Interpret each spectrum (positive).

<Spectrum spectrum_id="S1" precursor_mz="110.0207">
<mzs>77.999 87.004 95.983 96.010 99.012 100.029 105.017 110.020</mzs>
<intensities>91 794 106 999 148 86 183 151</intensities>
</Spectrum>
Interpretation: Probably not a sample metabolite as such: magnesium adduct ion, MgC2H4N3O+. A better scan would help confirm this. RT = 2.0 min

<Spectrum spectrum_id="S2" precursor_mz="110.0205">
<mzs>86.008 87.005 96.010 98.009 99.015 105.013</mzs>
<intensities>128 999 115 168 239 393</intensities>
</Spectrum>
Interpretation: Probably not a sample metabolite as such: magnesium adduct ion, MgC2H4N3O+. A better scan would help confirm this. RT = 2.0 min

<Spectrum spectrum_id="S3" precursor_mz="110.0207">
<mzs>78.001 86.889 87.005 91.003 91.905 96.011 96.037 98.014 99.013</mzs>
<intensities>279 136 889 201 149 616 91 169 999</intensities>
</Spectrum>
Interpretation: Probably not a sample metabolite as such: magnesium adduct ion, MgC2H4N3O+. A better scan would help confirm this. RT = 2.1 min

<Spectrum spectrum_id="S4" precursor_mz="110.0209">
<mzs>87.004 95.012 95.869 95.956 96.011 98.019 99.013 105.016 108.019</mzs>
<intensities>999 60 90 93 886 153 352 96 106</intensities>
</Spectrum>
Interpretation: Probably not a sample metabolite as such: magnesium adduct ion, MgC2H4N3O+. A better scan would help confirm this. RT = 2.1 min

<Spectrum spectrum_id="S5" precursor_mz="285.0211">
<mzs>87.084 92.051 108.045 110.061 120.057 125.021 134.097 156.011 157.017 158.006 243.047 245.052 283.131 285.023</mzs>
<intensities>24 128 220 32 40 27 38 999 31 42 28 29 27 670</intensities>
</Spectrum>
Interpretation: Tentatively Sulfachloropyridazine, Nc1ccc(S(=O)(=O)Nc2ccc(Cl)nn2)cc1 (C10H9ClN4O2S, [M+H]+). RT = 2.1 min.
Ranked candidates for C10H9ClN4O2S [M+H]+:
Sulfachloropyridazine, Nc1ccc(S(=O)(=O)Nc2ccc(Cl)nn2)cc1 0.63
Sulfaclozine, Nc1ccc(S(=O)(=O)Nc2cncc(Cl)n2)cc1 0.04
something else 0.33
Annotated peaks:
285.023 C10H10ClN4O2S+ (precursor)
156.011 C6H6NO2S+
108.045 C6H6NO+
92.051 C6H6N+

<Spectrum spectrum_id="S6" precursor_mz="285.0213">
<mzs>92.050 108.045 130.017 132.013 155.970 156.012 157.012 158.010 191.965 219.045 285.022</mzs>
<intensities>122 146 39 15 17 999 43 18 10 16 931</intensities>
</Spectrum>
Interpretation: Tentatively Sulfachloropyridazine, Nc1ccc(S(=O)(=O)Nc2ccc(Cl)nn2)cc1 (C10H9ClN4O2S, [M+H]+). RT = 2.1 min.
Ranked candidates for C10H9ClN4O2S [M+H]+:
Sulfachloropyridazine, Nc1ccc(S(=O)(=O)Nc2ccc(Cl)nn2)cc1 0.65
Sulfaclozine, Nc1ccc(S(=O)(=O)Nc2cncc(Cl)n2)cc1 0.04
something else 0.31
Annotated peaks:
285.022 C10H10ClN4O2S+ (precursor)
156.012 C6H6NO2S+
108.045 C6H6NO+
92.050 C6H6N+

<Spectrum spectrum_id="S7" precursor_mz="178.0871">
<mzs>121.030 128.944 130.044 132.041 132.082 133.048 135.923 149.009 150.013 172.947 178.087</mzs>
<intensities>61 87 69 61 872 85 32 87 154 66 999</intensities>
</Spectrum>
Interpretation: Ion C10H12NO2+, likely [M+H]+ of C10H11NO2; structure open. RT = 2.1 min.
Annotated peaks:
178.087 C10H12NO2+ (precursor)
132.082 C9H10N+
121.030 C7H5O2+

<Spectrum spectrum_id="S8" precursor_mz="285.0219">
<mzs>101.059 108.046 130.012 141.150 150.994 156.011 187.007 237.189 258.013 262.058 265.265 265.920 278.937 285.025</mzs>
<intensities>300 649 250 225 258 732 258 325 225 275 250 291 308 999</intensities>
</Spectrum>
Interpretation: Tentatively Sulfachloropyridazine, Nc1ccc(S(=O)(=O)Nc2ccc(Cl)nn2)cc1 (C10H9ClN4O2S, [M+H]+). RT = 2.2 min

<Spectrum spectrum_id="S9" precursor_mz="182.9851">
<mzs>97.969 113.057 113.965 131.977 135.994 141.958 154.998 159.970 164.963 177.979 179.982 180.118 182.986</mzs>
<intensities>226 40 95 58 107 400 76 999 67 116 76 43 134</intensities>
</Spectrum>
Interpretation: Likely inorganic or metal-containing ion. RT = 2.2 min

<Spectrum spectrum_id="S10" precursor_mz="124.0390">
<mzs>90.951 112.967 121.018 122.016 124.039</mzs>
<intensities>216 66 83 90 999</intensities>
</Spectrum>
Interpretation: Tentative composition C6H6NO2+. RT = 2.3 min

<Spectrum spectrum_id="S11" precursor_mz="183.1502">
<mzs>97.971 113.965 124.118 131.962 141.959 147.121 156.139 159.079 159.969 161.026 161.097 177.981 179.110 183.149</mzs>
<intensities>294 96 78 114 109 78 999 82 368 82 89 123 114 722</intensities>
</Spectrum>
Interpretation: Ion formula C10H19N2O+; adduct and structure open. A better scan would help confirm this. RT = 2.4 min

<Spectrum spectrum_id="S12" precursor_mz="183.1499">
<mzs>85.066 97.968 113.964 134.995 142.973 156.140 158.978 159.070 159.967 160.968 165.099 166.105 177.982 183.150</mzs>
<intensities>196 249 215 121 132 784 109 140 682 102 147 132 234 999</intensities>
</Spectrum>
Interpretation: Ion formula C10H19N2O+; adduct and structure open. A better scan would help confirm this. Some main peaks are unassigned, so the spectrum may be mixed. RT = 2.4 min

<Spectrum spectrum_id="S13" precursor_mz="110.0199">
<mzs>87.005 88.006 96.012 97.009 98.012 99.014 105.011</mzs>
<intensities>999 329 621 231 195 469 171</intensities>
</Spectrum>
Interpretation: Probably not a sample metabolite as such: magnesium adduct ion, MgC2H7O2Na+. A better scan would help confirm this. RT = 2.4 min

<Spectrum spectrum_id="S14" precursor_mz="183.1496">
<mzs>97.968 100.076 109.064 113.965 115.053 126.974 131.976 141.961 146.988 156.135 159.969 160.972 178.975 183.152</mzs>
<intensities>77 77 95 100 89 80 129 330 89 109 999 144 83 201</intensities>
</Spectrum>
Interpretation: Ion formula C10H19N2O+; adduct and structure open. A better scan would help confirm this. Some main peaks are unassigned, so the spectrum may be mixed. RT = 2.4 min

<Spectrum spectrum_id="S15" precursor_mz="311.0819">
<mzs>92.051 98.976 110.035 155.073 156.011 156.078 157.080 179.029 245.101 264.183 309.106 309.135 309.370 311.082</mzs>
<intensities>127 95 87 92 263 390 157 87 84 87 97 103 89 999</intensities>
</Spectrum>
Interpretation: Tentatively Sulfadimethoxine, COc1cc(NS(=O)(=O)c2ccc(N)cc2)nc(OC)n1 (C12H14N4O4S, [M+H]+). RT = 2.4 min.
Ranked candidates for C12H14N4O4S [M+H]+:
Sulfadimethoxine, COc1cc(NS(=O)(=O)c2ccc(N)cc2)nc(OC)n1 0.58
Sulfadoxine, COc1ncnc(NS(=O)(=O)c2ccc(N)cc2)c1OC 0.11
sulphamoprine, COc1cc(OC)nc(NS(=O)(=O)c2ccc(N)cc2)n1 0.07
something else 0.24
Annotated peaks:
311.082 C12H15N4O4S+ (precursor)
156.078 C6H10N3O2+
156.011 C6H6NO2S+
155.073 C11H9N+•
110.035 C4H4N3O+
98.976 H3O4S+
92.051 C6H6N+

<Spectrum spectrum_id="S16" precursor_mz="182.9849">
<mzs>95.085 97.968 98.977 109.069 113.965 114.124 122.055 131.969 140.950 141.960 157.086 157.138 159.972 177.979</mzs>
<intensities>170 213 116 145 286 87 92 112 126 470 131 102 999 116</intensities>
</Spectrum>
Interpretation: Likely inorganic or metal-containing ion. RT = 2.4 min

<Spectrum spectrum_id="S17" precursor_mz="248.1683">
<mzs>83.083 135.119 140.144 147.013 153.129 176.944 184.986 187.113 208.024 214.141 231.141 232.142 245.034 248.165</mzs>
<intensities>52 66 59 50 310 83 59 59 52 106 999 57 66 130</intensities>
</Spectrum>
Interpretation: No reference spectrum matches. Formula: undetermined. Mass differences fit NH3 to 231.141. RT = 2.5 min

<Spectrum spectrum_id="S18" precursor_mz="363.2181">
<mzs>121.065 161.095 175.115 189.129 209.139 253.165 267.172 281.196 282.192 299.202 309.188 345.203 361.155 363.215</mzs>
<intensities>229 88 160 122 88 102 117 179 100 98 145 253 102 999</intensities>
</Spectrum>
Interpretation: Ion C21H31O5+, likely [M+H]+ of C21H30O5; structure open. RT = 2.5 min

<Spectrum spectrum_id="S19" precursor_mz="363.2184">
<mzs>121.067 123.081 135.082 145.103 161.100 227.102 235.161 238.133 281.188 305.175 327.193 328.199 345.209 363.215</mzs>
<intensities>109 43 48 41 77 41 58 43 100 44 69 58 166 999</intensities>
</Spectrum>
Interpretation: Ion C21H31O5+, likely [M+H]+ of C21H30O5; structure open. RT = 2.5 min

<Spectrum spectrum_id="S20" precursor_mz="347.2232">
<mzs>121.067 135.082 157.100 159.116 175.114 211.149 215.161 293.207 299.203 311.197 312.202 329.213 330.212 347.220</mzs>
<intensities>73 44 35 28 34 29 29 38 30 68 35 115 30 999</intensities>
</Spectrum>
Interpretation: Ion C21H31O4+, likely [M+H]+ of C21H30O4; structure open. RT = 2.6 min

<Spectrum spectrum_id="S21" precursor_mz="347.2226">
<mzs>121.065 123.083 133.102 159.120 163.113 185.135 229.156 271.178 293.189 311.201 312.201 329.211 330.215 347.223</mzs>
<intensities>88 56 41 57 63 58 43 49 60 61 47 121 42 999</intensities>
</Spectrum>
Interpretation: Ion formula C21H31O4+; adduct and structure open. RT = 2.7 min

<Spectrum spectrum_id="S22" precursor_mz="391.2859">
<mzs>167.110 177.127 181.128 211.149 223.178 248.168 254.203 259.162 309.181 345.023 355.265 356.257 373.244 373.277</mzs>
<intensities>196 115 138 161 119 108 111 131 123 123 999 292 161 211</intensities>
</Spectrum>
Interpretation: Ion C24H39O4+, likely [M+H]+ of C24H38O4; structure open. Some main peaks are unassigned, so the spectrum may be mixed. RT = 2.9 min

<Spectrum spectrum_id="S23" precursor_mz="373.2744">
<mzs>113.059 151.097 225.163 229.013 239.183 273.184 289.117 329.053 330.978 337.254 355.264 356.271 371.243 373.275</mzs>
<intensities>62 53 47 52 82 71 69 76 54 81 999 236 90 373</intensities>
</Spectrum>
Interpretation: Ion C24H37O3+, likely [M+H]+ of C24H36O3; structure open. RT = 3.0 min.
Annotated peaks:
373.275 C24H37O3+ (precursor)
356.271 C24H36O2+•
355.264 C24H35O2+
337.254 C24H33O+
273.184 C18H25O2+
225.163 C17H21+
113.059 C6H9O2+

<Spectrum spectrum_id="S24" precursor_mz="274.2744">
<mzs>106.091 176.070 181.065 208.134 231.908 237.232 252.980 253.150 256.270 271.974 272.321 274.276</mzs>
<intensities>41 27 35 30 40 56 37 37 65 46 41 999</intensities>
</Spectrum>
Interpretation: Tentative composition C16H36NO2+. RT = 3.0 min

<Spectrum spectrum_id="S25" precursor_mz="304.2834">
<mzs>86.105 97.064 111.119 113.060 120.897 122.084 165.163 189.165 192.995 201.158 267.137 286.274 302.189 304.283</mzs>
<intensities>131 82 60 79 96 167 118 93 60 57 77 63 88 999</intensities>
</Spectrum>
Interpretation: Tentative composition C17H38NO3+. A better scan would help confirm this. RT = 3.0 min

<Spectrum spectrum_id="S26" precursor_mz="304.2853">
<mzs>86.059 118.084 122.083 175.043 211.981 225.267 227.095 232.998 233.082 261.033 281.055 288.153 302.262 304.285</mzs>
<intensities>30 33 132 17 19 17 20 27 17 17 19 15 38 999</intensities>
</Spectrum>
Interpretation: Tentative composition C17H38NO3+. A better scan would help confirm this. RT = 3.1 min

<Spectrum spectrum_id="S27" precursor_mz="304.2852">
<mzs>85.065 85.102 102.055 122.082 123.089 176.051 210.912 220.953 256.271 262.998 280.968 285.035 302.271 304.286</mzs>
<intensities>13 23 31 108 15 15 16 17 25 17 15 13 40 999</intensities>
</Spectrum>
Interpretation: Tentative composition C17H38NO3+. RT = 3.1 min

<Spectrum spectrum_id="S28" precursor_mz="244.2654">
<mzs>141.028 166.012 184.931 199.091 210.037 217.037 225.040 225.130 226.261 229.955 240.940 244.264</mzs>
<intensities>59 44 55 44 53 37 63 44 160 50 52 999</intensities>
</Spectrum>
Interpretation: Tentative composition C15H34NO+. A better scan would help confirm this. RT = 3.1 min

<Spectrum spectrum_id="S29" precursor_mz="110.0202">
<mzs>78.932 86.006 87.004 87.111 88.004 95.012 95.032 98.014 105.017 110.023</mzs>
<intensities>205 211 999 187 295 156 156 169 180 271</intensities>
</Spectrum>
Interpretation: Probably not a sample metabolite as such: magnesium adduct ion, MgC2H7O2Na+. A better scan would help confirm this. RT = 3.2 min

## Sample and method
Organism: Mus musculus
Instrument: maXis
Preparation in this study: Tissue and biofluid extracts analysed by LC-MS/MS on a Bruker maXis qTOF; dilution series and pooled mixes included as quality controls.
Sample: material: serum; treatment: saline, no Streptococcus
Title: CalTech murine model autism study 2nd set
